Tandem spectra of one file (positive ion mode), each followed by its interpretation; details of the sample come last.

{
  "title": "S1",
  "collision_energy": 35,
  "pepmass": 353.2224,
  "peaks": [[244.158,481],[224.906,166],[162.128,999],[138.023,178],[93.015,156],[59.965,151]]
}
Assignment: Best ion formula, uncertain: C22H29N2O2+. Confidence 0.75. Retention time: 0.8 min.
Assigned peaks: 162.128 C11H16N+ (C11H13NO2 lost); 244.158 C15H20N2O+•

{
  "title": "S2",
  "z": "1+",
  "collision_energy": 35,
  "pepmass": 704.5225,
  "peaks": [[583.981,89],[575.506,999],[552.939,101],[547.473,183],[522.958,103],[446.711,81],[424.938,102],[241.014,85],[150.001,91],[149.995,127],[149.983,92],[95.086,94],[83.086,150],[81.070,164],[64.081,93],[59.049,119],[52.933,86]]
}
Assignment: C38H75NO8P+; most likely C38H71O8P as [M+NH4]+. No structure assigned. Confidence 0.85. Retention time: 1.0 min.
Assigned peaks: 59.049 C3H7O+; 81.070 C6H9+; 83.086 C6H11+; 95.086 C7H11+; 547.473 C35H63O4+ (C3H12NO4P lost); 575.506 C37H67O4+ (CH8NO4P lost)
Ranked candidates for C38H71O8P [M+NH4]+: CCCCCC=CCC=CCCCCCCCC(=O)OC(COC(=O)CCCCCCCCCCCCCCC)COP(=O)(O)OC, p=18%; none of these, p=82%

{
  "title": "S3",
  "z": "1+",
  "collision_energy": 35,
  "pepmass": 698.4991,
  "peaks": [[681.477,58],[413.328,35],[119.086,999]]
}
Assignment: C42H68NO7+; most likely C42H64O7 as [M+NH4]+. No structure assigned. Confidence 0.70. Retention time: 1.0 min.
Assigned peaks: 119.086 C9H11+; 681.477 C42H65O7+ (NH3 lost)
Ranked candidates for C42H64O7 [M+NH4]+: CCCCCCCCCCCCCCCCCC(=O)OCC(O)C1OC(c2ccc(C)c(C)c2)OC2COC(c3ccc(C)c(C)c3)OC21, p=33%; none of these, p=67%

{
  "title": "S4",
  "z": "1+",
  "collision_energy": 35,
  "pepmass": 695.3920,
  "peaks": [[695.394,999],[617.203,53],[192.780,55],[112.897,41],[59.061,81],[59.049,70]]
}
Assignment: Ion formula C39H60KO8+; adduct and structure open. This ion alone may not settle the call. Retention time: 1.1 min.

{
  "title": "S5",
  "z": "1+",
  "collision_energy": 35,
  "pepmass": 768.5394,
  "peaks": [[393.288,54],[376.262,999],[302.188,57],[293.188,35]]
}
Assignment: [2M+NH4]+ of C21H33N3O3; best candidate, uncertain: CC(C)(C)C(=O)Nc1cc(NC(=O)C(C)(C)C)cc(NC(=O)C(C)(C)C)c1. Class: Benzene and substituted derivatives. This ion alone may not settle the call. Confidence 0.56. Retention time: 1.1 min.
Assigned peaks: 302.188 C17H24N3O2+; 376.262 C21H34N3O3+; 393.288 C21H37N4O3+

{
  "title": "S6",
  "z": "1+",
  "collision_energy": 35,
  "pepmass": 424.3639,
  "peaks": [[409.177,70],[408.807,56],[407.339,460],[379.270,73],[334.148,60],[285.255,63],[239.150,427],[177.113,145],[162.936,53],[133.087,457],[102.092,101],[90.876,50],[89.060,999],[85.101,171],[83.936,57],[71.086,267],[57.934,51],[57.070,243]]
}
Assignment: Likely Laureth-5, CCCCCCCCCCCCOCCOCCOCCOCCOCCO or a close isomer (C22H46O6, [M+NH4]+). Confidence 0.77. Retention time: 1.2 min.
Assigned peaks: 57.070 C4H9+; 71.086 C5H11+; 85.101 C6H13+; 239.150 C10H23O6+ (C12H27N lost); 407.339 C22H47O6+ (NH3 lost)
Ranked candidates for C22H46O6 [M+NH4]+: Laureth-5, CCCCCCCCCCCCOCCOCCOCCOCCOCCO, p=77%; none of these, p=23%

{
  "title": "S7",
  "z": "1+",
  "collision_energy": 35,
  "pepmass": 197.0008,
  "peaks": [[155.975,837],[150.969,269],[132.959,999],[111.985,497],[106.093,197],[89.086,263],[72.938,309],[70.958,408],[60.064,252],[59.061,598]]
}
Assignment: Likely inorganic or metal-containing ion. Confidence 0.80. Retention time: 2.7 min.

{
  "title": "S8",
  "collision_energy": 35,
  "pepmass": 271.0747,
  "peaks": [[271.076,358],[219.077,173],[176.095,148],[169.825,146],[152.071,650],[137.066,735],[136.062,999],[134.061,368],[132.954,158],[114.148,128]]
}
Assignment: No confident match or formula. Retention time: 2.7 min.

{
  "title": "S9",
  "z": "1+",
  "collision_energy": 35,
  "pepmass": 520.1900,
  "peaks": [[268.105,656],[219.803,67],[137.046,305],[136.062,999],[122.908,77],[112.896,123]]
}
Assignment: Not annotated. Retention time: 2.9 min.

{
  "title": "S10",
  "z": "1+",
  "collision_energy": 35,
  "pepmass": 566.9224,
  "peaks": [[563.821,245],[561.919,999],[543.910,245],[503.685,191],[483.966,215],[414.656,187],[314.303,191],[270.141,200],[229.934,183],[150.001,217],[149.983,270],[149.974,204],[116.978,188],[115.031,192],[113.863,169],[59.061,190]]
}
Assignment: Likely inorganic or metal-containing ion. Confidence 0.65. Retention time: 3.1 min.

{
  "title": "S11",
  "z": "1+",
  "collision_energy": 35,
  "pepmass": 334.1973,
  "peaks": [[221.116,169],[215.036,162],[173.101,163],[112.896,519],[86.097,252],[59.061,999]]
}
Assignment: Unassigned. The spectrum may be mixed. Retention time: 3.2 min.

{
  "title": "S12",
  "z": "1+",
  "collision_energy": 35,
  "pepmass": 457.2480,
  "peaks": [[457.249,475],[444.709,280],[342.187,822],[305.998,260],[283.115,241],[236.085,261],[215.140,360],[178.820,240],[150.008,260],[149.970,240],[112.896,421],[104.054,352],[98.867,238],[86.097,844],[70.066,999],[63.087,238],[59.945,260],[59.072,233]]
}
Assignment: No confident match or formula. Retention time: 3.2 min.

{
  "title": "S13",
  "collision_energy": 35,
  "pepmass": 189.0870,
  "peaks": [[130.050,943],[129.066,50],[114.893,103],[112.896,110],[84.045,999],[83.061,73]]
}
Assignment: C7H13N2O4+; most likely C7H12N2O4 as [M+H]+. No structure assigned. Confidence 0.81. Retention time: 3.8 min.
Assigned peaks: 83.061 C4H7N2+ (C3H6O4 lost); 84.045 C4H6NO+ (C3H7NO3 lost); 129.066 C5H9N2O2+ (C2H4O2 lost); 130.050 C5H8NO3+ (C2H5NO lost)
Ranked candidates for C7H12N2O4 [M+H]+: Aceglutamide, CC(=O)NC(CCC(N)=O)C(=O)O, p=33%; none of these, p=67%

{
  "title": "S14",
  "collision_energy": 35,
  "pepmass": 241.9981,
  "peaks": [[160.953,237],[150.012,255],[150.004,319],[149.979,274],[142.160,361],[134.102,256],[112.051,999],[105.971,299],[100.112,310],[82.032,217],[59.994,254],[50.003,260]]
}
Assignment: No annotation. Retention time: 4.4 min.

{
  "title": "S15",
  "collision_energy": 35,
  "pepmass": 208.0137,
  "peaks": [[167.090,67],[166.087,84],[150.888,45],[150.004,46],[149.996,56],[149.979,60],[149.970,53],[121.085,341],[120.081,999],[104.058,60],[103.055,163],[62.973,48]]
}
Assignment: No confident match or formula. Retention time: 4.5 min.

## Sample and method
Organism or sample type: Vibrio cholerae
Acquired on: Thermo Fusion Orbitrap
Method: hilic pos
Material: bacterial cells
Strain: N16961 background
Run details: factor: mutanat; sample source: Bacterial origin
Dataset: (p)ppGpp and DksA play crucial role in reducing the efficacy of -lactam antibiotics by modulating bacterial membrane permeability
